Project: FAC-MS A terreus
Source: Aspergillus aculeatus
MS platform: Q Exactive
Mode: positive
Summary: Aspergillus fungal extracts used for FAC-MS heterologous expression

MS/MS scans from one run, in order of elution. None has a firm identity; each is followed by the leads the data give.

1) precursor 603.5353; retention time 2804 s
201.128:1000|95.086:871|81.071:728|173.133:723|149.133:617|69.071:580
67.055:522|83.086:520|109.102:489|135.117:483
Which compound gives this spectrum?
By mass alone: 149.133 C11H17+, 109.102 C8H13+, 95.086 C7H11+, 83.086 C6H11+, 81.071 C6H9+, 69.071 C5H9+, 67.055 C5H7+.

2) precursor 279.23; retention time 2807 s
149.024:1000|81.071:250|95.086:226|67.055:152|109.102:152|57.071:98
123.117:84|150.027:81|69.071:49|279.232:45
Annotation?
By mass alone: 67.055 C5H7+, 57.071 C4H9+.

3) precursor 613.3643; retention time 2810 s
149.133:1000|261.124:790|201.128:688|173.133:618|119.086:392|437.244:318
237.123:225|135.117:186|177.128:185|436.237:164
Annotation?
By mass alone: 149.133 C11H17+, 119.086 C9H11+.

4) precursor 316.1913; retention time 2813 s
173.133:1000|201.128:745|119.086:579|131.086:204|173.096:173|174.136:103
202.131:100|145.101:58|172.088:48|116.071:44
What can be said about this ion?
By mass alone: 145.101 C11H13+, 131.086 C10H11+, 119.086 C9H11+.

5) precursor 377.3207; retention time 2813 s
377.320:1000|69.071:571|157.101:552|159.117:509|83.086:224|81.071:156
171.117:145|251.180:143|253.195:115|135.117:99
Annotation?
By mass alone: 171.117 C13H15+, 159.117 C12H15+, 157.101 C12H13+, 83.086 C6H11+, 81.071 C6H9+, 69.071 C5H9+.

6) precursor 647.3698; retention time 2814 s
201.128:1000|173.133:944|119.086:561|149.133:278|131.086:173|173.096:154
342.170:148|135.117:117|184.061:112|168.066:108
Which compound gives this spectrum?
By mass alone: 149.133 C11H17+, 131.086 C10H11+, 119.086 C9H11+.

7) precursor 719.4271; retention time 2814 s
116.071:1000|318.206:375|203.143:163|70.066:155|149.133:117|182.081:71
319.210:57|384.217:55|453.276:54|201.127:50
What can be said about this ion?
By mass alone: 149.133 C11H17+, 116.071 C5H10NO2+, 70.066 C4H8N+.

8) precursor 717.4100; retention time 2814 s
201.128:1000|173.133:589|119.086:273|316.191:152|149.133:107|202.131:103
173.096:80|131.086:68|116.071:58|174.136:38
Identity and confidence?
By mass alone: 149.133 C11H17+, 131.086 C10H11+, 119.086 C9H11+, 116.071 C5H10NO2+.

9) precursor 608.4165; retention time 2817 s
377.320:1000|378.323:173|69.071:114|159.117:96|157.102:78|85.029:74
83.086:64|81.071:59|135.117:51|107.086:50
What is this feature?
By mass alone: 159.117 C12H15+, 157.102 C12H13+, 85.029 C4H5O2+, 83.086 C6H11+, 81.071 C6H9+, 69.071 C5H9+.

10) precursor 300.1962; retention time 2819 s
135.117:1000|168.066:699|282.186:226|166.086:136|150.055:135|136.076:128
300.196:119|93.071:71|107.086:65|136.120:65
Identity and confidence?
By mass alone: 107.086 C8H11+, 93.071 C7H9+.

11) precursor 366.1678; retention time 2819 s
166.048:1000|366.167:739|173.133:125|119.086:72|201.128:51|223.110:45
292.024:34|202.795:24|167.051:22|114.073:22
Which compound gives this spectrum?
By mass alone: 119.086 C9H11+.

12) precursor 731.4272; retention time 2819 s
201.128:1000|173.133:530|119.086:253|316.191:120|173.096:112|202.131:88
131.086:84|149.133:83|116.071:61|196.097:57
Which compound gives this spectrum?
By mass alone: 149.133 C11H17+, 131.086 C10H11+, 119.086 C9H11+, 116.071 C5H10NO2+.

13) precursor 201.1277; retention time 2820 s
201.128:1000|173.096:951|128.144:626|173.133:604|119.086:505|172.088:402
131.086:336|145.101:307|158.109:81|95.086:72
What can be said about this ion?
By mass alone: 145.101 C11H13+, 131.086 C10H11+, 128.144 C8H18N+, 119.086 C9H11+, 95.086 C7H11+.

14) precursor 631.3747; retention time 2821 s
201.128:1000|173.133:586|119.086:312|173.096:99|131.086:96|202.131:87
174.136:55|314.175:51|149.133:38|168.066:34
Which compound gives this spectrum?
By mass alone: 131.086 C10H11+, 119.086 C9H11+.

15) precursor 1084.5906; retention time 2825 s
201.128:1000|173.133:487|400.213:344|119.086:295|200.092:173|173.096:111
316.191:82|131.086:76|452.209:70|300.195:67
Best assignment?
By mass alone: 131.086 C10H11+, 119.086 C9H11+.

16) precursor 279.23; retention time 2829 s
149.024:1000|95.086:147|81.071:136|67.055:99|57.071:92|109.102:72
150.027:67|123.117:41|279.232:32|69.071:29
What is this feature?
By mass alone: 67.055 C5H7+, 57.071 C4H9+.

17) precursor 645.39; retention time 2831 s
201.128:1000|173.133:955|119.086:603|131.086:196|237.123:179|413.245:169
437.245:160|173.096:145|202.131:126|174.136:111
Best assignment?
By mass alone: 131.086 C10H11+, 119.086 C9H11+.

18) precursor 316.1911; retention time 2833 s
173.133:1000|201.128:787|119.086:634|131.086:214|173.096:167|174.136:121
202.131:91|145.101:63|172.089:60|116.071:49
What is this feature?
By mass alone: 145.101 C11H13+, 131.086 C10H11+, 119.086 C9H11+.

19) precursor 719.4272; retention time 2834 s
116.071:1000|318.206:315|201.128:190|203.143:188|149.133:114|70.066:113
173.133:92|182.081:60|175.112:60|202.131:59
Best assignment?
By mass alone: 149.133 C11H17+, 116.071 C5H10NO2+, 70.066 C4H8N+.

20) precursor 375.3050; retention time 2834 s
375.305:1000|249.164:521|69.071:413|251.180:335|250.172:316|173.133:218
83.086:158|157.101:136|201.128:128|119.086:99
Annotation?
By mass alone: 157.101 C12H13+, 119.086 C9H11+, 83.086 C6H11+, 69.071 C5H9+.

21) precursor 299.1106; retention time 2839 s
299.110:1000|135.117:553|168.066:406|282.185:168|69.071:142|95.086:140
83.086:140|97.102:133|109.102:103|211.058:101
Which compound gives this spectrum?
By mass alone: 109.102 C8H13+, 97.102 C7H13+, 95.086 C7H11+, 83.086 C6H11+, 69.071 C5H9+.

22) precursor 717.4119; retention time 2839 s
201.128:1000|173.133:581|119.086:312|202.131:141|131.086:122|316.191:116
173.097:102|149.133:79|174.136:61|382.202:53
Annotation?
By mass alone: 149.133 C11H17+, 131.086 C10H11+, 119.086 C9H11+.

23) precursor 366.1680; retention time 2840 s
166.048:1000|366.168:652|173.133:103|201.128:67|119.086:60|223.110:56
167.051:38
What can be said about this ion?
By mass alone: 119.086 C9H11+.

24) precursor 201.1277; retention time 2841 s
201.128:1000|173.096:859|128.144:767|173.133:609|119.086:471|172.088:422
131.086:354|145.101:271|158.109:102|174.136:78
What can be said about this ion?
By mass alone: 145.101 C11H13+, 131.086 C10H11+, 128.144 C8H18N+, 119.086 C9H11+.

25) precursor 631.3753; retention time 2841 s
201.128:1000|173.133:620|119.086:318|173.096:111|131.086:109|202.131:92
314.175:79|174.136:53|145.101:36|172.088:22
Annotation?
By mass alone: 131.086 C10H11+, 119.086 C9H11+.

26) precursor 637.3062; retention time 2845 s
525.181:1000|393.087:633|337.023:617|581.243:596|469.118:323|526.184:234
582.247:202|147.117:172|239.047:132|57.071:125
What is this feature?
By mass alone: 57.071 C4H9+.

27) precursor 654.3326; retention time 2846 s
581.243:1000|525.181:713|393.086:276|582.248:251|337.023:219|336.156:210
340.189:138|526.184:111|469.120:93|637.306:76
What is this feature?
No confident match or formula.

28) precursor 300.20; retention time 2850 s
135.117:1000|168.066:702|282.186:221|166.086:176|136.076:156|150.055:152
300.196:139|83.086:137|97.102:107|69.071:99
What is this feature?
By mass alone: 97.102 C7H13+, 83.086 C6H11+, 69.071 C5H9+.

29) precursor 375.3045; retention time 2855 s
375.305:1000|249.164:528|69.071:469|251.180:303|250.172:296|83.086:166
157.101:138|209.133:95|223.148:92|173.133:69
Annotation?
By mass alone: 157.101 C12H13+, 83.086 C6H11+, 69.071 C5H9+.

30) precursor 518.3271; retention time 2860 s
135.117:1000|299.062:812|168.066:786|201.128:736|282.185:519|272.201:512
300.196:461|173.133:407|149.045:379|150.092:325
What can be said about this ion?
Not annotated.

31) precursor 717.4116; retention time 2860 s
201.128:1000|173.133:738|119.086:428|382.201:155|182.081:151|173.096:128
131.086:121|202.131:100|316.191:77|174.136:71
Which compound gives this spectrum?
By mass alone: 131.086 C10H11+, 119.086 C9H11+.

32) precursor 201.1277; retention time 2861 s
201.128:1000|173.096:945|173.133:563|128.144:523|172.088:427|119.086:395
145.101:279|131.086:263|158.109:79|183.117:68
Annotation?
By mass alone: 145.101 C11H13+, 131.086 C10H11+, 128.144 C8H18N+, 119.086 C9H11+.

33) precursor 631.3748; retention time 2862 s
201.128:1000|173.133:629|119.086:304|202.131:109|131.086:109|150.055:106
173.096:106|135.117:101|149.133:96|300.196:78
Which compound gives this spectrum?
By mass alone: 149.133 C11H17+, 131.086 C10H11+, 119.086 C9H11+.

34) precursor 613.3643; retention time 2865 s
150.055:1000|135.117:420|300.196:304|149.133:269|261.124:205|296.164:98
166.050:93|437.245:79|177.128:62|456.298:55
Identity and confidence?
By mass alone: 149.133 C11H17+.
